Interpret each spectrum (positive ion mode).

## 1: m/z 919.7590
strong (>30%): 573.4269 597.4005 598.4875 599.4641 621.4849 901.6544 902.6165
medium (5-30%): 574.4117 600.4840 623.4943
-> Ion formula probably C59H100NO6+. The selected precursor is its M+1 isotope peak. RT 1195 s.

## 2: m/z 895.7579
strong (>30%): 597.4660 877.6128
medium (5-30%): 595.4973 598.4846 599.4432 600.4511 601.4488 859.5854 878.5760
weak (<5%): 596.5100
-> Ion formula probably C57H100NO6+. The selected precursor is its M+1 isotope peak. RT 1196 s.

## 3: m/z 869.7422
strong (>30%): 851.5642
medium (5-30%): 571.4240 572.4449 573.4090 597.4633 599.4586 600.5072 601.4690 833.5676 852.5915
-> Ion formula probably C55H98NO6+. The selected precursor is its M+1 isotope peak. RT 1198 s.

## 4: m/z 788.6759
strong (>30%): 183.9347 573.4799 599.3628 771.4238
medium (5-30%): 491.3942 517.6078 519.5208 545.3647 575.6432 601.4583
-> Ion formula probably C49H90NO6+. Some main peaks are unassigned, so the spectrum may be mixed. RT 1203 s.

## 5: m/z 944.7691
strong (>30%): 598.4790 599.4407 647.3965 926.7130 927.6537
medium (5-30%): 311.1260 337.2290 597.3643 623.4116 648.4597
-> Ion formula probably C61H102NO6+. Some main peaks are unassigned, so the spectrum may be mixed. RT 1203 s.

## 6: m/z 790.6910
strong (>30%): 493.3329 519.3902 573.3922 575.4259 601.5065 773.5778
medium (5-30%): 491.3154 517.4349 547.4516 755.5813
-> Ion formula probably C49H92NO6+. Some main peaks are unassigned, so the spectrum may be mixed. RT 1208 s.

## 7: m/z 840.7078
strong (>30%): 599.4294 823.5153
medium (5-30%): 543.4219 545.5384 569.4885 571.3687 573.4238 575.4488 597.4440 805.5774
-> Ion formula probably C53H94NO6+. Some main peaks are unassigned, so the spectrum may be mixed. RT 1212 s.

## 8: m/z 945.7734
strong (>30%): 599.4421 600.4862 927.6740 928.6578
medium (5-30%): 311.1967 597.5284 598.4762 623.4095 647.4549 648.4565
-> Ion formula probably C61H102NO6+. The selected precursor is its M+1 isotope peak. RT 1213 s.

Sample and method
Source: Mus musculus
Acquired on: LTQ-FT Thermo Scientific
Sample metadata: method: TG positive mode LC-MS, LTQ ion trap; genotype: wild type; material: hepatocyte lipid droplets; treatment: fasted, normal chow diet
Study: MetaboLights MTBLS26 - GNPS Lipidomic analysis of lipid droplets from murine hepatocytes reveals distinct signatures for nutritional stress.
Keywords: murine
Accession: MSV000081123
